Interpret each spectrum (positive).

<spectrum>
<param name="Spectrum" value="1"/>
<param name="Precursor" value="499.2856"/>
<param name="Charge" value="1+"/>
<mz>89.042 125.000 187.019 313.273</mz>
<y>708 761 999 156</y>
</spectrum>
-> Tentative composition C23H48O7PS+. It comes off at 10.1 min.
Peak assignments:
- 313.273 C19H37O3+
- 125.000 C2H6O4P+
- 89.042 C4H9S+
Chance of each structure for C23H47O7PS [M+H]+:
- CCCCCCCCCCCCCCCC(=O)OCC(O)COP(=O)([O-])OCC[S+](C)C (in silico) 18%
- something else 82%

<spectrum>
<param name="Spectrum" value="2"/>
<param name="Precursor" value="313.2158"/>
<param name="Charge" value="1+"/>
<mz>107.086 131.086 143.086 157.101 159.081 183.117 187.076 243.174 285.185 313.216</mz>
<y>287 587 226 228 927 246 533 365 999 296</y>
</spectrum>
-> Tentative composition C21H29O2+. It comes off at 10.2 min.
Peak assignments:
- 313.216 C21H29O2+ precursor
- 285.185 C19H25O2+ (loss of C2H4)
- 243.174 C17H23O+ (loss of C4H6O)
- 187.076 C12H11O2+
- 183.117 C14H15+
- 159.081 C11H11O+
- 157.101 C12H13+
- 143.086 C11H11+
- 131.086 C10H11+
- 107.086 C8H11+

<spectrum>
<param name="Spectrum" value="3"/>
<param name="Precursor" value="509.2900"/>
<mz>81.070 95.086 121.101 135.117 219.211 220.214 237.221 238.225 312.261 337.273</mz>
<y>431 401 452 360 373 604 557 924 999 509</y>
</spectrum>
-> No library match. No formula scored well. Fragments with one fitting formula: 135.117 C10H15+, 121.101 C9H13+, 95.086 C7H11+, 81.070 C6H9+. It comes off at 10.2 min.

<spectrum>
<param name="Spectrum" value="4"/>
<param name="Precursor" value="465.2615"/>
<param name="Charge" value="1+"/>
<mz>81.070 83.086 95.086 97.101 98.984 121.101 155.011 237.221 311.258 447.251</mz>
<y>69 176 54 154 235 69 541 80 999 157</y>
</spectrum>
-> Tentative composition C22H42O8P+. It comes off at 10.2 min.
Peak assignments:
- 447.251 C22H40O7P+ (loss of H2O)
- 311.258 C19H35O3+
- 237.221 C16H29O+
- 155.011 C3H8O5P+
- 121.101 C9H13+
- 98.984 H4O4P+
- 97.101 C7H13+
- 95.086 C7H11+
- 83.086 C6H11+
- 81.070 C6H9+

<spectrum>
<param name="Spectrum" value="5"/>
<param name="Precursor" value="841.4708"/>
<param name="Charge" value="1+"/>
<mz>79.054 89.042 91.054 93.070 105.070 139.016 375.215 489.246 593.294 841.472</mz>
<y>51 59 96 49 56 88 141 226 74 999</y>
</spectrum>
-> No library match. No formula scored well. Fragments with one fitting formula: 105.070 C8H9+, 93.070 C7H9+, 91.054 C7H7+, 79.054 C6H7+. It comes off at 10.2 min.

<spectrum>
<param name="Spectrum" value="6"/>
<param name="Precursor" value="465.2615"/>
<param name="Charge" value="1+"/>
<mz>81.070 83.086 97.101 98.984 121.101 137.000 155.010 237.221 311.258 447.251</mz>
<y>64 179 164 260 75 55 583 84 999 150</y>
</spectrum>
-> Tentative composition C22H42O8P+. Likely class: Glycerophospholipids. It comes off at 10.3 min.
Peak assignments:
- 447.251 C22H40O7P+ (loss of H2O)
- 311.258 C19H35O3+
- 237.221 C16H29O+
- 155.010 C3H8O5P+
- 137.000 C3H6O4P+
- 121.101 C9H13+
- 98.984 H4O4P+
- 97.101 C7H13+
- 83.086 C6H11+
- 81.070 C6H9+

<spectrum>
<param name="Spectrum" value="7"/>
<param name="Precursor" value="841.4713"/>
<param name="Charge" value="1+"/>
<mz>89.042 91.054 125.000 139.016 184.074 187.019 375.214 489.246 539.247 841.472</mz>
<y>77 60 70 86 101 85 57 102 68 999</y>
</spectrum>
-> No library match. No formula scored well. Fragments with one fitting formula: 91.054 C7H7+. It comes off at 10.4 min.

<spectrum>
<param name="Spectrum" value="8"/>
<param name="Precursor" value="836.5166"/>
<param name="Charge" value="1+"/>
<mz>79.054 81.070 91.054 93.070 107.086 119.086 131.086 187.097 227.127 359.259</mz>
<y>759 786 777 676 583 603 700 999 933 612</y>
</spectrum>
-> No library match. No formula scored well. Fragments with one fitting formula: 131.086 C10H11+, 119.086 C9H11+, 107.086 C8H11+, 93.070 C7H9+, 91.054 C7H7+, 81.070 C6H9+, 79.054 C6H7+. It comes off at 10.4 min.

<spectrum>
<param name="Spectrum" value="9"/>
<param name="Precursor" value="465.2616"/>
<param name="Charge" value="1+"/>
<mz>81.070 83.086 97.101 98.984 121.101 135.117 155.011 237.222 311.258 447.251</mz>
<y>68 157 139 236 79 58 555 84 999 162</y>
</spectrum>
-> Tentative composition C22H42O8P+. It comes off at 10.4 min.
Peak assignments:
- 447.251 C22H40O7P+ (loss of H2O)
- 311.258 C19H35O3+
- 237.222 C16H29O+
- 155.011 C3H8O5P+
- 135.117 C10H15+
- 121.101 C9H13+
- 98.984 H4O4P+
- 97.101 C7H13+
- 83.086 C6H11+
- 81.070 C6H9+

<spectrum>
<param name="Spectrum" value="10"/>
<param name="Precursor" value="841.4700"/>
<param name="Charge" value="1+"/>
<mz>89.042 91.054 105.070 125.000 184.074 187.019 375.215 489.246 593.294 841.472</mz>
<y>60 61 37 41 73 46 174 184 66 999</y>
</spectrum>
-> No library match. No formula scored well. Fragments with one fitting formula: 105.070 C8H9+, 91.054 C7H7+. It comes off at 10.5 min.

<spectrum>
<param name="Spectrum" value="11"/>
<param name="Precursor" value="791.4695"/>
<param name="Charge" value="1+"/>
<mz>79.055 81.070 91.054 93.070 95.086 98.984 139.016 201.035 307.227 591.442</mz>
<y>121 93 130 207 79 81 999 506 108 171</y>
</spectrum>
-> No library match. No formula scored well. Fragments with one fitting formula: 95.086 C7H11+, 93.070 C7H9+, 91.054 C7H7+, 81.070 C6H9+, 79.055 C6H7+. It comes off at 10.5 min.

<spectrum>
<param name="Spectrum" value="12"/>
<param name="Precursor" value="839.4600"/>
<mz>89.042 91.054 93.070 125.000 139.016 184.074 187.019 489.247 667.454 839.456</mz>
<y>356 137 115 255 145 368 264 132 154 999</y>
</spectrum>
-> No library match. No formula scored well. Fragments with one fitting formula: 93.070 C7H9+, 91.054 C7H7+. It comes off at 10.5 min.

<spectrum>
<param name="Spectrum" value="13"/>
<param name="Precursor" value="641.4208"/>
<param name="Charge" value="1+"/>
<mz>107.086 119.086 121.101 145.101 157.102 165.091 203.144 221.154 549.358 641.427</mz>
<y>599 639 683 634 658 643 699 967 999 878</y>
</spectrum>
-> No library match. Formula candidates: C42H57O5+ (score 0.74, explains 100%). The first would be C42H56O5 as [M+H]+. Under C42H57O5+: assigned ions: 549.358 C35H49O5+, 221.154 C14H21O2+, 203.144 C14H19O+, 165.091 C10H13O2+, 157.102 C12H13+, 145.101 C11H13+, 121.101 C9H13+, 119.086 C9H11+, 107.086 C8H11+. It comes off at 10.5 min.

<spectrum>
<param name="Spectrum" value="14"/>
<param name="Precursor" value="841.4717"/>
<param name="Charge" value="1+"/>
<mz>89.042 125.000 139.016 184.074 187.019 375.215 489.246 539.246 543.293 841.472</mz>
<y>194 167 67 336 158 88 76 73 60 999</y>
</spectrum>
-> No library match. No formula scored well. It comes off at 10.6 min.

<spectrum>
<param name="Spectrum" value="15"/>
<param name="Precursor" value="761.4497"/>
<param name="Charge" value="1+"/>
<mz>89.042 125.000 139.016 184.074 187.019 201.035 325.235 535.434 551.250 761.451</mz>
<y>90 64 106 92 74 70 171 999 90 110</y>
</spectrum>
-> Probably SQDG 28:0, C37H70O12S, as [M+Na]+. It comes off at 10.6 min.
Peak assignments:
- 761.451 C37H70NaO12S+ precursor
- 551.250 C23H44NaO11S+
- 535.434 C31H60NaO5+
- 325.235 C17H34NaO4+
- 89.042 C4H9S+

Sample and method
Source: Pseudo-nitzschia delicatissima
Instrument: Q-Exactive
Preparation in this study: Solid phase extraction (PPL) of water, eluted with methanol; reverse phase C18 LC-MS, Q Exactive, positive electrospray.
Material: culture dissolved organic matter
Extract: unfiltered
Dataset: Pseudonitzschia Metabolomes
Tags: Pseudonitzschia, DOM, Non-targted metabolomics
